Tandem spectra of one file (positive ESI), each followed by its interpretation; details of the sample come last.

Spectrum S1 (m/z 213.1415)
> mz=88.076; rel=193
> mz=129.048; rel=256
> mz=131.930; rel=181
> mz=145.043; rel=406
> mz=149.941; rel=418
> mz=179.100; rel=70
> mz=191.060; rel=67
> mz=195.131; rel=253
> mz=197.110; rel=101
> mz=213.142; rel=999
Mass differences fit H2O to 195.131. Observed at 3.6 min.

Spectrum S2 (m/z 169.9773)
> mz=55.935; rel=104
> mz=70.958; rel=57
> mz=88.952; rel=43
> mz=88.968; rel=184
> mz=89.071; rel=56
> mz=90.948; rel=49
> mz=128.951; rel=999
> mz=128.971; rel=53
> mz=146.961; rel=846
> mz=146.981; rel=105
Likely inorganic or metal-containing ion. Observed at 3.1 min.

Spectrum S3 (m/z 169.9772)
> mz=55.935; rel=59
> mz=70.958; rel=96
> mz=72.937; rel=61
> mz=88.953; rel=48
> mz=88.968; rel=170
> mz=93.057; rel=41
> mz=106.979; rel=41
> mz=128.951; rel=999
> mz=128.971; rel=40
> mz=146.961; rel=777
Likely inorganic or metal-containing ion. Observed at 3.7 min.

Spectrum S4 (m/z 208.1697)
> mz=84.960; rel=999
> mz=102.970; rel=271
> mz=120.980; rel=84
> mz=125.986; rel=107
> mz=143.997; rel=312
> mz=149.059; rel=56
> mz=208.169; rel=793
Tentative composition C13H22NO+. A better scan would help confirm this. Some main peaks are unassigned, so the spectrum may be mixed. Observed at 4.1 min.

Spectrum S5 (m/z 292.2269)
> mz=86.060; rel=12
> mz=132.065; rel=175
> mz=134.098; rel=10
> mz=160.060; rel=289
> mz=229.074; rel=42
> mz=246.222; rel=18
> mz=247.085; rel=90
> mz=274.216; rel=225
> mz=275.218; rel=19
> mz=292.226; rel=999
Tentative composition C18H30NO2+. Observed at 3.9 min.

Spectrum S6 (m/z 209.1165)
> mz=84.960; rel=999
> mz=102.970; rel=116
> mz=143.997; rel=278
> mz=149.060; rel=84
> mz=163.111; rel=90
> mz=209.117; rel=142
Ion formula C12H17O3+; adduct and structure open. A better scan would help confirm this. Some main peaks are unassigned, so the spectrum may be mixed. Observed at 3.3 min.

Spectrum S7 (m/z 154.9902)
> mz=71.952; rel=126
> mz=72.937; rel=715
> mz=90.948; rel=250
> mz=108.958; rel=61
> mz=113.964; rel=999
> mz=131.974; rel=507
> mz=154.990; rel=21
Likely inorganic or metal-containing ion. Observed at 3.8 min.

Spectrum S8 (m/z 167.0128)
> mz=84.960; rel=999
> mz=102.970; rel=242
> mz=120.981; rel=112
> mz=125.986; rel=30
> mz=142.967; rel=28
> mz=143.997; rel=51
Likely inorganic or metal-containing ion. Observed at 4.1 min.

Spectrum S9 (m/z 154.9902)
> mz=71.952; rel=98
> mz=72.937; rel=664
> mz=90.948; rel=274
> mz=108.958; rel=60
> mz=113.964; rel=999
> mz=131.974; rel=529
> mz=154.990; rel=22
Likely inorganic or metal-containing ion. Observed at 3.3 min.

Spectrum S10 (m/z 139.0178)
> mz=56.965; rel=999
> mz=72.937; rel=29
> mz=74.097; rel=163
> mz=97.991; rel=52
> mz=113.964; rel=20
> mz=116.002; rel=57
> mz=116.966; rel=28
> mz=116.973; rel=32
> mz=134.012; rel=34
Likely inorganic or metal-containing ion. Observed at 3.5 min.

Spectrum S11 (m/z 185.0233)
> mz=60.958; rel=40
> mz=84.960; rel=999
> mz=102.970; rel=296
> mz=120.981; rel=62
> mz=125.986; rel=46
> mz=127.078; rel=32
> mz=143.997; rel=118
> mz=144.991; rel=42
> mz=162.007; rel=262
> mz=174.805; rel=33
Likely calcium adduct ion: CaC5H9N2O3+. Observed at 3.7 min.

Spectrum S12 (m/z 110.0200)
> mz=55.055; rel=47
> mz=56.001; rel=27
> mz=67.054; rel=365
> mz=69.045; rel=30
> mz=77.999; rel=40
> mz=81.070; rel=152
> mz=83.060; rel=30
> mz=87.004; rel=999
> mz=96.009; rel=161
Likely magnesium adduct ion: MgC2H4N3O+. A better scan would help confirm this. Observed at 3.5 min.

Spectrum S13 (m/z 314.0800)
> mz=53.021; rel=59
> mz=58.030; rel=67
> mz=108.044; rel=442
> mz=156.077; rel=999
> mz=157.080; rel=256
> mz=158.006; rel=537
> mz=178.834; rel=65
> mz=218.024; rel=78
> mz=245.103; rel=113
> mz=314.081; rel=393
Ranked ion formulas (unconfirmed): C12H16N3O5S+ 0.75. The first would be C12H15N3O5S as [M+H]+. Under C12H16N3O5S+: fragment formulas: 156.077 C6H10N3O2+, 108.044 C6H6NO+, 58.030 C2H4NO+. Observed at 3.7 min.

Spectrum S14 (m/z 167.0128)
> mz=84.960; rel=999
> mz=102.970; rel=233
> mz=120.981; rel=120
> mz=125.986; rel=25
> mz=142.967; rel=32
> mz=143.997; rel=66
Likely inorganic or metal-containing ion. Observed at 3.6 min.

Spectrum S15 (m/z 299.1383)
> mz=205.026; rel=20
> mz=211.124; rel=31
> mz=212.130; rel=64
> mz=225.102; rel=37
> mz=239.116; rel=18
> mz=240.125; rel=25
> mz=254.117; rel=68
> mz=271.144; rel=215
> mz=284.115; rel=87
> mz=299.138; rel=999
C17H19N2O3+; most likely C17H18N2O3 as [M+H]+. No structure assigned. A better scan would help confirm this. Observed at 3.4 min.
Annotated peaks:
- 212.130 C14H16N2+•
- 225.102 C14H13N2O+ loss of C3H6O2
- 240.125 C15H16N2O+•
- 254.117 C16H16NO2+ loss of CH3NO
- 271.144 C16H19N2O2+ loss of CO
- 284.115 C16H16N2O3+•
- 299.138 C17H19N2O3+ precursor
Possible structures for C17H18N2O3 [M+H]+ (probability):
- COC(=O)C1CCC2CCC(c3ccc(C#N)cc3)C(=O)N21 10%
- COC(=O)Cc1ccc(-n2nc(C)c3c2CCCC3=O)cc1 6%
- methyl 1-(8-formylquinolin-7-yl)piperidine-2-carboxylate, COC(=O)C1CCCCN1c1ccc2cccnc2c1C=O 4%
- COC(=O)C(C)NC(=O)c1cc(C2CC2)nc2ccccc12 4%
- something else 76%

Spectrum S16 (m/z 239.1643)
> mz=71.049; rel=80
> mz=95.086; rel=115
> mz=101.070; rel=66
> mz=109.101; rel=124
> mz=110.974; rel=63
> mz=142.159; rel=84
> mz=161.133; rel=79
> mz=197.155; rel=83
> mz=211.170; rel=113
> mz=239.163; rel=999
Tentative composition C14H23O3+. Observed at 4.2 min.
Annotated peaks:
- 71.049 C4H7O+
- 95.086 C7H11+
- 109.101 C8H13+
- 161.133 C12H17+ loss of C2H6O3
- 211.170 C13H23O2+ loss of CO
- 239.163 C14H23O3+ precursor
Possible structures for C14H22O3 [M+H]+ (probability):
- geranyl acetoacetate, CC(=O)CC(=O)OCC=C(C)CCC=C(C)C 14%
- ethyl (4E,6E)-6,8-dimethyl-3-oxodeca-4,6-dienoate, CCOC(=O)CC(=O)C=CC(C)=CC(C)CC 4%
- something else 82%

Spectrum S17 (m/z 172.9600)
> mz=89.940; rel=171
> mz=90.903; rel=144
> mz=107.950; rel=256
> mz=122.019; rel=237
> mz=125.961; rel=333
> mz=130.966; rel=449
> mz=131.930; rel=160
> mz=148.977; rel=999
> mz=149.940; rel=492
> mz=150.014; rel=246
Likely inorganic or metal-containing ion. Observed at 4.1 min.

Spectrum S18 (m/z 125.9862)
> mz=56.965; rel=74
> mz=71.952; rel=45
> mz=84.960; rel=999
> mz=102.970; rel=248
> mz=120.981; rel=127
Likely calcium adduct ion: CaC3H4NO2+. Observed at 4.0 min.

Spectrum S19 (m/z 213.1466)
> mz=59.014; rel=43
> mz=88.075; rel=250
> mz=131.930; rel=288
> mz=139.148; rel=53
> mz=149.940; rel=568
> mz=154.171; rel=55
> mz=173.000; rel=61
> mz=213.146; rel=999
Likely inorganic or metal-containing ion. Observed at 4.0 min.

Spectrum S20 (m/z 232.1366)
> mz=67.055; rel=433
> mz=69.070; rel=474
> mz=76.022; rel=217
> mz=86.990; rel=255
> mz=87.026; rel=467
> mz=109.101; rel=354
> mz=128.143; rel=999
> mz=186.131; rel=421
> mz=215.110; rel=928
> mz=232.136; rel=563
[M+H]+ of C11H21NO2S, probably 2-heptyl-1,3-thiazolidine-4-carboxylic acid, CCCCCCCC1NC(C(=O)O)CS1. Likely class: Carboxylic acids and derivatives. Observed at 3.9 min.
Annotated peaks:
- 67.055 C5H7+
- 69.070 C5H9+
- 76.022 C2H6NS+
- 86.990 C3H3OS+
- 87.026 C4H7S+
- 109.101 C8H13+
- 128.143 C8H18N+
- 186.131 C10H20NS+ loss of CH2O2
- 215.110 C11H19O2S+ loss of NH3
- 232.136 C11H22NO2S+ precursor
Possible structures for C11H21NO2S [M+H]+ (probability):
- 2-heptyl-1,3-thiazolidine-4-carboxylic acid, CCCCCCCC1NC(C(=O)O)CS1 71%
- 2-heptan-3-yl-1,3-thiazolidine-4-carboxylic acid, CCCCC(CC)C1NC(C(=O)O)CS1 3%
- something else 26%

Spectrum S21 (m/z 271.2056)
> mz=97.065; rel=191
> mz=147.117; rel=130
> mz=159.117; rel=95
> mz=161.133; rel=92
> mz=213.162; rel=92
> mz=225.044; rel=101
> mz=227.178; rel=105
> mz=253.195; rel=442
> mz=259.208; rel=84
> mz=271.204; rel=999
Ion formula C19H27O+; adduct and structure open. Likely class: Steroids and steroid derivatives. A better scan would help confirm this. Observed at 4.2 min.
Annotated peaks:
- 97.065 C6H9O+
- 147.117 C11H15+
- 159.117 C12H15+
- 161.133 C12H17+
- 227.178 C17H23+ loss of C2H4O
- 253.195 C19H25+ loss of H2O
- 271.204 C19H27O+ precursor
Possible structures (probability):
- Dehydroepiandrosterone, CC12CCC3C(CC=C4CC(O)CCC43C)C1CCC2=O as [M+H-H2O]+ 30%
- CC12CCCC=C1CCC1C2=CCC2(C)C(=O)CCC12 as [M+H]+ 6%
- CC12CCC3C(C(O)C=C4CCCCC43C)C1CCC2=O as [M+H-H2O]+ 5%
- CC12CCC3C(CC=C4CCCC(O)C43C)C1CCC2=O as [M+H-H2O]+ 3%
- CC12CCC3C(CC=C4CCC(O)CC43C)C1CCC2=O as [M+H-H2O]+ 3%
- something else 53%

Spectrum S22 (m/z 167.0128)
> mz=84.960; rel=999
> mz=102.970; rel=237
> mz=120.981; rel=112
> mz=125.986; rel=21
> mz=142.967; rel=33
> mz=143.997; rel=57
Likely inorganic or metal-containing ion. Observed at 3.1 min.

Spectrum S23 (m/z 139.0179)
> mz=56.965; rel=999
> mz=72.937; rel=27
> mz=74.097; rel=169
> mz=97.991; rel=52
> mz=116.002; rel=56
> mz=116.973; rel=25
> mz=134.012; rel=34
Likely inorganic or metal-containing ion. Observed at 4.1 min.

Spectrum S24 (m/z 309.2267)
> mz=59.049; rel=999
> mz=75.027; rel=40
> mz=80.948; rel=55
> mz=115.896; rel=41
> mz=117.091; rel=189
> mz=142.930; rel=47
Tentatively PPG (5), CC(O)COC(C)COC(C)COC(C)COC(C)CO (C15H32O6, [M+H]+). Likely class: Organooxygen compounds. Observed at 3.4 min.
Annotated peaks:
- 59.049 C3H7O+
- 117.091 C6H13O2+
Possible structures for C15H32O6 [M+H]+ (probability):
- PPG (5), CC(O)COC(C)COC(C)COC(C)COC(C)CO 65%
- CC(O)COCC(C)OC(C)COCC(C)OC(C)CO 5%
- something else 30%

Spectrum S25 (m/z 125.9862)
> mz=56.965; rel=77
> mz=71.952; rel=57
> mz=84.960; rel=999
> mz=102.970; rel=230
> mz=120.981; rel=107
Likely calcium adduct ion: CaC3H4NO2+. Observed at 3.4 min.

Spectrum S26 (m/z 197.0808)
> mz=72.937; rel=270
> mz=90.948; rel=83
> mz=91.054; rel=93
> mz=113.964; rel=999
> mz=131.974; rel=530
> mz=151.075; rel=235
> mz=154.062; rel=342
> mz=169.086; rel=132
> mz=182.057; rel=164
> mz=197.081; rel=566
C10H13O4+; most likely C10H12O4 as [M+H]+. No structure assigned. Some main peaks are unassigned, so the spectrum may be mixed. Observed at 4.0 min.

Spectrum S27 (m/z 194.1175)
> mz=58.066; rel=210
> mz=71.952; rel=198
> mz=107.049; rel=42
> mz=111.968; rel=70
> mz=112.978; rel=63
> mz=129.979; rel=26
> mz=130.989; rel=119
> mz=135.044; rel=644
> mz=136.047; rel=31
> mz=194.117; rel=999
C11H16NO2+; most likely C11H16NO2 as [M]+. No structure assigned. Observed at 3.1 min.
Annotated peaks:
- 58.066 C3H8N+
- 107.049 C7H7O+ loss of C4H9NO
- 135.044 C8H7O2+ loss of C3H9N
- 194.117 C11H16NO2+ precursor
Possible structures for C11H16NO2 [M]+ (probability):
- (4-carboxyphenyl)methyl-trimethylazanium, C[N+](C)(C)Cc1ccc(C(=O)O)cc1 48%
- (3-carboxyphenyl)methyl-trimethylazanium, C[N+](C)(C)Cc1cccc(C(=O)O)c1 3%
- something else 49%

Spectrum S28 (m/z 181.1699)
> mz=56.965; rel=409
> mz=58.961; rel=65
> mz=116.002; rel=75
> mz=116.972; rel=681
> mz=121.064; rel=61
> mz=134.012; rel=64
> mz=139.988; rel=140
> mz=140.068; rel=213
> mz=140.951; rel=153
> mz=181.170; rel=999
Ion formula C11H21N2+; adduct and structure open. Another ion of the same compound would help confirm this. Some main peaks are unassigned, so the spectrum may be mixed. Observed at 3.8 min.

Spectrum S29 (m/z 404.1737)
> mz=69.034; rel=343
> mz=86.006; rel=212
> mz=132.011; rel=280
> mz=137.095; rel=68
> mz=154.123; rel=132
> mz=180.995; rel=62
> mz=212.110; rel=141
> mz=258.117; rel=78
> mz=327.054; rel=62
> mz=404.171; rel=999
Ranked ion formulas (unconfirmed): C18H30NO7S+ 0.42. By mass alone: 154.123 C9H16NO+, 69.034 C4H5O+. Observed at 3.1 min.

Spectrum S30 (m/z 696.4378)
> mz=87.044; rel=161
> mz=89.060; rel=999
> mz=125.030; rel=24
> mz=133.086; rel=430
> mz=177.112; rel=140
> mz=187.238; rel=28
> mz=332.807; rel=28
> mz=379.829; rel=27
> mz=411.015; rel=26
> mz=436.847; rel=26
[M+NH4]+ of C30H62O16, probably HO-PEG15-OH, OCCOCCOCCOCCOCCOCCOCCOCCOCCOCCOCCOCCOCCOCCOCCO. Likely class: Organooxygen compounds. Observed at 3.2 min.
Annotated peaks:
- 87.044 C4H7O2+
- 89.060 C4H9O2+
- 133.086 C6H13O3+
- 177.112 C8H17O4+
Possible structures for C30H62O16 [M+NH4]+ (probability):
- HO-PEG15-OH, OCCOCCOCCOCCOCCOCCOCCOCCOCCOCCOCCOCCOCCOCCOCCO 88%
- something else 12%

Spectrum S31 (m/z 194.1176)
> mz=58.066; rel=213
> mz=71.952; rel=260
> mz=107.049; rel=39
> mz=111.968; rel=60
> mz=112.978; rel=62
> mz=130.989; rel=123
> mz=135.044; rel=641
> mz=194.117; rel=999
C11H16NO2+; most likely C11H16NO2 as [M]+. No structure assigned. Observed at 4.2 min.
Annotated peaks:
- 58.066 C3H8N+
- 107.049 C7H7O+ loss of C4H9NO
- 135.044 C8H7O2+ loss of C3H9N
- 194.117 C11H16NO2+ precursor
Possible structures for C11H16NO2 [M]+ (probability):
- (4-carboxyphenyl)methyl-trimethylazanium, C[N+](C)(C)Cc1ccc(C(=O)O)cc1 48%
- (3-carboxyphenyl)methyl-trimethylazanium, C[N+](C)(C)Cc1cccc(C(=O)O)c1 3%
- something else 49%

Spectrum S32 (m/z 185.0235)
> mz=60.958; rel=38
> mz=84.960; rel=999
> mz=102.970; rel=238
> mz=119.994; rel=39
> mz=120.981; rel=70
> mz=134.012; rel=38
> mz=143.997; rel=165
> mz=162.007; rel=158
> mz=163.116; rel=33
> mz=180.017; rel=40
Likely calcium adduct ion: CaC5H9N2O3+. Observed at 4.2 min.

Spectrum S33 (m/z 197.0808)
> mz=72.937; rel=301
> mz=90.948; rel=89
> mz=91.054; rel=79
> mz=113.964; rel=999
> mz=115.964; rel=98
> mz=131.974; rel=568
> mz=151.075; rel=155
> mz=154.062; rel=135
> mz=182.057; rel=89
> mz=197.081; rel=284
C10H13O4+; most likely C10H12O4 as [M+H]+. No structure assigned. Some main peaks are unassigned, so the spectrum may be mixed. Observed at 3.3 min.

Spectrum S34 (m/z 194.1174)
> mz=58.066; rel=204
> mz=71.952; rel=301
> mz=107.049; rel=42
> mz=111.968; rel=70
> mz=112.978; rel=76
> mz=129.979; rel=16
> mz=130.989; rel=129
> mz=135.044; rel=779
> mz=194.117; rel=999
C11H16NO2+; most likely C11H16NO2 as [M]+. No structure assigned. Observed at 3.6 min.
Annotated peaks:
- 58.066 C3H8N+
- 107.049 C7H7O+ loss of C4H9NO
- 135.044 C8H7O2+ loss of C3H9N
- 194.117 C11H16NO2+ precursor
Possible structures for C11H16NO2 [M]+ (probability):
- (4-carboxyphenyl)methyl-trimethylazanium, C[N+](C)(C)Cc1ccc(C(=O)O)cc1 48%
- (3-carboxyphenyl)methyl-trimethylazanium, C[N+](C)(C)Cc1cccc(C(=O)O)c1 3%
- something else 49%

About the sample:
Source: Homo sapiens
MS platform: Q Exactive
Extract: methanol-water (4:1)
Clinical group: sleep deprivation
Method: C18 positive mode Q Exactive
Sampling clock time: 23:15
Time: Visit1
Material: blood plasma
Dataset: ONR Primary - Human-Plasma
Keywords: GNPS, metabolomics, sleep, humans
